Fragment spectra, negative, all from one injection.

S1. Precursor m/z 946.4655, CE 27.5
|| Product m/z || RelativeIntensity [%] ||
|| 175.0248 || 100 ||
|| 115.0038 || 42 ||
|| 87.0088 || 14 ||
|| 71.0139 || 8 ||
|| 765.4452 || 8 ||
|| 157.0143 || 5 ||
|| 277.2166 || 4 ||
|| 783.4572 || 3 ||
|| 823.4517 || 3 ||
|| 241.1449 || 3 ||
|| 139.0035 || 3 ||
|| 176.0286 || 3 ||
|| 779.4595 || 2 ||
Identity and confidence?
Small ions: 115.0038 C4H3O4-, 87.0088 C3H3O3-, 71.0139 C3H3O2-.

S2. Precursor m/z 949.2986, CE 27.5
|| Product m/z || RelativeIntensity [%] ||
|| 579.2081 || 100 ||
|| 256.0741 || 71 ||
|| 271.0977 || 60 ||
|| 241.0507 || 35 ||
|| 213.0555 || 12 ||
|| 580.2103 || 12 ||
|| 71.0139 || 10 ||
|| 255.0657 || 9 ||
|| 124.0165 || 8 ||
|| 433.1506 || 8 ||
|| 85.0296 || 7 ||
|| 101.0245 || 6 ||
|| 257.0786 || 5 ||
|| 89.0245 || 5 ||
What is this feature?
Small ions: 101.0245 C4H5O3-, 85.0296 C4H5O2-, 71.0139 C3H3O2-.

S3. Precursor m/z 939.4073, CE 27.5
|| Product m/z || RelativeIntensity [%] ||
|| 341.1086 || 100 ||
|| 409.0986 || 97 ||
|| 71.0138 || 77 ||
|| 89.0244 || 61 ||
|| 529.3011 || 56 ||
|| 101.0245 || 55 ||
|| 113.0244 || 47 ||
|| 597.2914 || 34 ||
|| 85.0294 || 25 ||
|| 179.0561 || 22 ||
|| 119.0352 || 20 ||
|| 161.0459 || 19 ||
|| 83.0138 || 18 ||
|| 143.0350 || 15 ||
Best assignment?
Small ions: 161.0459 C6H9O5-, 119.0352 C4H7O4-, 113.0244 C5H5O3-, 101.0245 C4H5O3-, 89.0244 C3H5O3-, 85.0294 C4H5O2-, 83.0138 C4H3O2-, 71.0138 C3H3O2-. Often a marker: 161.0459 (hexose fragment), 113.0244 (hexuronic acid or hexose fragment), 89.0244 (lactate); isomers are possible.

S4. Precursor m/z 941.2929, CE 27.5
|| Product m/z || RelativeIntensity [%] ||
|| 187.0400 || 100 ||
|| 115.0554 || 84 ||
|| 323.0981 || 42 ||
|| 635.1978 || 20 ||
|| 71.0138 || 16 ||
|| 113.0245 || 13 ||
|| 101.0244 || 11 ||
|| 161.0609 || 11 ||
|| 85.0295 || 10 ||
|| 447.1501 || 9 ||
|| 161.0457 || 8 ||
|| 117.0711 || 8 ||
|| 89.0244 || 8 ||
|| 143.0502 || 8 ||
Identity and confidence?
Ion C42H53O24-, likely [M-H]- of C42H54O24; structure open. Confidence 0.75.
Fragment ions: 71.0138 C3H3O2-; 85.0295 C4H5O2-; 89.0244 C3H5O3-; 101.0244 C4H5O3-; 113.0245 C5H5O3-; 115.0554 C9H7-; 117.0711 C9H9-; 143.0502 C10H7O-; 161.0457 C6H9O5-; 161.0609 C10H9O2-; 187.0400 C11H7O3-; 635.1978 C30H35O15-

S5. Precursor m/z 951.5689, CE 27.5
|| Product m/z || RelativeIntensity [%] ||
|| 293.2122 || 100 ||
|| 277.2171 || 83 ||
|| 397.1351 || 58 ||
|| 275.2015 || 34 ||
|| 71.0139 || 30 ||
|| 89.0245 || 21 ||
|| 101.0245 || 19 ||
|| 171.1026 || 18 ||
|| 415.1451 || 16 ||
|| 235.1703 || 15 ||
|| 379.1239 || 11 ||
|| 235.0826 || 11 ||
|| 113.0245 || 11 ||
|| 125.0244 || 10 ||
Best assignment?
Small ions: 125.0244 C6H5O3-, 113.0245 C5H5O3-, 101.0245 C4H5O3-, 89.0245 C3H5O3-, 71.0139 C3H3O2-. Often a marker: 89.0245 (lactate); isomers are possible.

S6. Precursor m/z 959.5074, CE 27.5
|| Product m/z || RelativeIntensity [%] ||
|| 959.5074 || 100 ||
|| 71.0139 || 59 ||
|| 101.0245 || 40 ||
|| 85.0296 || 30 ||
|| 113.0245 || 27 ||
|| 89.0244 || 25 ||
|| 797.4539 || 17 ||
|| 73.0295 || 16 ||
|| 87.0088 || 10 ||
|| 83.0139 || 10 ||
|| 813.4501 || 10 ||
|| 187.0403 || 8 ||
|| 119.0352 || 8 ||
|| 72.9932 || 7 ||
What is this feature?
Losses from the precursor: C6H10O4 to 813.4501. Small ions: 119.0352 C4H7O4-, 113.0245 C5H5O3-, 101.0245 C4H5O3-, 89.0244 C3H5O3-, 87.0088 C3H3O3-, 85.0296 C4H5O2-, 83.0139 C4H3O2-, 73.0295 C3H5O2-, 72.9932 C2HO3-, 71.0139 C3H3O2-. Often a marker: 113.0245 (hexuronic acid or hexose fragment), 89.0244 (lactate); isomers are possible.

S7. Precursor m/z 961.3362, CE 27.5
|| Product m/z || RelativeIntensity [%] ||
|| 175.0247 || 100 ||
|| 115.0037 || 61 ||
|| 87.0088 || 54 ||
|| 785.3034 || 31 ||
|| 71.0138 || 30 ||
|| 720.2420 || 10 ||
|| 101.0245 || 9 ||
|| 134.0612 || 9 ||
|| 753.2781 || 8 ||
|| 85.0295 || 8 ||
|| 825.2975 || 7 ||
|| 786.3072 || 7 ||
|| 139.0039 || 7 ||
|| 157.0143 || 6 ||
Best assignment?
Tentative composition C47H53N4O18-. Confidence 0.77.
Fragment ions: 71.0138 C3H3O2-; 85.0295 C4H5O2-; 87.0088 C3H3O3-; 101.0245 C4H5O3-; 115.0037 C4H3O4-; 134.0612 C8H8NO-; 157.0143 C6H5O5-; 175.0247 C6H7O6-; 720.2420 C36H38N3O13-; 785.3034 C40H49O16-; 825.2975 C42H49O17-

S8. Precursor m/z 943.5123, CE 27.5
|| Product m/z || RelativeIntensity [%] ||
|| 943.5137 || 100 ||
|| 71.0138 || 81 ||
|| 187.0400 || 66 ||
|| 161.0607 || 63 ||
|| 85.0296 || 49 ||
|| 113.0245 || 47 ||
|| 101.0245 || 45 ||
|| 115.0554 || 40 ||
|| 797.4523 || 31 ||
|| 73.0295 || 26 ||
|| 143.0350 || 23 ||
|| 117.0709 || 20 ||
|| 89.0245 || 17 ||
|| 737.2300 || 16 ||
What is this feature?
Small ions: 117.0709 C9H9-, 115.0554 C9H7-, 113.0245 C5H5O3-, 101.0245 C4H5O3-, 89.0245 C3H5O3-, 85.0296 C4H5O2-, 73.0295 C3H5O2-, 71.0138 C3H3O2-. Often a marker: 113.0245 (hexuronic acid or hexose fragment), 89.0245 (lactate); isomers are possible.

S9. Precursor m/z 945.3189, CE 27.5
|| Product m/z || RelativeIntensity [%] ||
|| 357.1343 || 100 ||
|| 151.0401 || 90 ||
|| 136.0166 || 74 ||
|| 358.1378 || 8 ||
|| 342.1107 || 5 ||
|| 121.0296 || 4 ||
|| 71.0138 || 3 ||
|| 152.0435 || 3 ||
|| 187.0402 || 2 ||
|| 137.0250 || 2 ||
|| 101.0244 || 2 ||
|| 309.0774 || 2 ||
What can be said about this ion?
Tentative composition C49H53O19-. Confidence 0.50.
Fragment ions: 121.0296 C7H5O2-; 136.0166 C7H4O3-•; 151.0401 C8H7O3-; 357.1343 C20H21O6-

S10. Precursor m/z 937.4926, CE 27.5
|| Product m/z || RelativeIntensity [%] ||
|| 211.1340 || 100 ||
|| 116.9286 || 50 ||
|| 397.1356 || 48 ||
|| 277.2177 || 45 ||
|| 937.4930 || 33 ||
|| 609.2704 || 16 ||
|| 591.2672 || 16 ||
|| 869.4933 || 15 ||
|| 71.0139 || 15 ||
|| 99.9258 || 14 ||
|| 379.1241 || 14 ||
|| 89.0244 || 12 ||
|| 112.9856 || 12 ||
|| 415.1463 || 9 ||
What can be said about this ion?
Small ions: 89.0244 C3H5O3-, 71.0139 C3H3O2-.

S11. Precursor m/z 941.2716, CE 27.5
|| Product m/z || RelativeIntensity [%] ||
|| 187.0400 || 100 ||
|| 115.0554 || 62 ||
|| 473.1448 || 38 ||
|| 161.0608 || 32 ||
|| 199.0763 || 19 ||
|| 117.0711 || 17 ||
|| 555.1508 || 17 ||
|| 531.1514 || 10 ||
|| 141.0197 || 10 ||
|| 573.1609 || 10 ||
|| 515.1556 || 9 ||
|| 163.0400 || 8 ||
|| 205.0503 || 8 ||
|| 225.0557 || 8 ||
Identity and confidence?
Small ions: 141.0197 C6H5O4-, 117.0711 C9H9-, 115.0554 C9H7-.

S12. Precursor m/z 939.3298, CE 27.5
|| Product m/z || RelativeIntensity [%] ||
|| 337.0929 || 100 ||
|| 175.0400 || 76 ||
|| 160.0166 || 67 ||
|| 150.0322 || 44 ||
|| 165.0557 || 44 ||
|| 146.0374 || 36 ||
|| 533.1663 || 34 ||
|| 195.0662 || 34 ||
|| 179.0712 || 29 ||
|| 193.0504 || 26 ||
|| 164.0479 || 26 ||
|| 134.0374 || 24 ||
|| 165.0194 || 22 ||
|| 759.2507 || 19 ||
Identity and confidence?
Tentative composition C47H55O20-. Class: 2-arylbenzofuran flavonoids. Confidence 0.81.
Fragment ions: 134.0374 C8H6O2-•; 146.0374 C9H6O2-•; 150.0322 C8H6O3-•; 164.0479 C9H8O3-•; 165.0194 C8H5O4-; 165.0557 C9H9O3-; 175.0400 C10H7O3-; 179.0712 C10H11O3-; 193.0504 C10H9O4-; 195.0662 C10H11O4-; 337.0929 C16H17O8-; 533.1663 C26H29O12-; 759.2507 C37H43O17-

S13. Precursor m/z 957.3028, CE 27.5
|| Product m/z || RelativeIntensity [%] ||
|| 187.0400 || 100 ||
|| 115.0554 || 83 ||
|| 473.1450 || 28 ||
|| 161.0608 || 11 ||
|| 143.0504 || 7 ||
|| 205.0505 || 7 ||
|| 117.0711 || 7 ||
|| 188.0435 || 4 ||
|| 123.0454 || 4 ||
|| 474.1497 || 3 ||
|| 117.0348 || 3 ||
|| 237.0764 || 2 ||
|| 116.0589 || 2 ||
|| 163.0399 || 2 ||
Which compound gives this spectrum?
Small ions: 117.0711 C9H9-, 115.0554 C9H7-.

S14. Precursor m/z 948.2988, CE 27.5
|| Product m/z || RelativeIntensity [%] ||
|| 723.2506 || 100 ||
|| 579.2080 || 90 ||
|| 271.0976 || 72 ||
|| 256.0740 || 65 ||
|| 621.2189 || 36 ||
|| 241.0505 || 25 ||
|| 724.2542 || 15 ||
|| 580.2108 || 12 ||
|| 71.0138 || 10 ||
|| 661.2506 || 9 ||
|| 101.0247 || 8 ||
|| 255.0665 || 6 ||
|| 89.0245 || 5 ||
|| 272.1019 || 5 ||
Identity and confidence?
Small ions: 101.0247 C4H5O3-, 89.0245 C3H5O3-, 71.0138 C3H3O2-.

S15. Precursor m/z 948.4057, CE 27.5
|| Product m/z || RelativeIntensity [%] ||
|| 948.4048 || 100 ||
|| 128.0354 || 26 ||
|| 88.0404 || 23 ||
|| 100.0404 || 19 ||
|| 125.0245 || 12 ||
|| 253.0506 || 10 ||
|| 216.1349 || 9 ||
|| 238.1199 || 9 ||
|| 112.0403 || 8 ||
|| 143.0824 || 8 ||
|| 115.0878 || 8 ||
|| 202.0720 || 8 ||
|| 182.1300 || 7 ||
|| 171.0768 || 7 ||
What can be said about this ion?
Small ions: 128.0354 C5H6NO3-, 125.0245 C6H5O3-, 115.0878 C5H11N2O-, 112.0403 C5H6NO2-, 100.0404 C4H6NO2-, 88.0404 C3H6NO2-.

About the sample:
Organism listed for the study: Arundina graminifolia
Acquired on: Q Exactive
Study: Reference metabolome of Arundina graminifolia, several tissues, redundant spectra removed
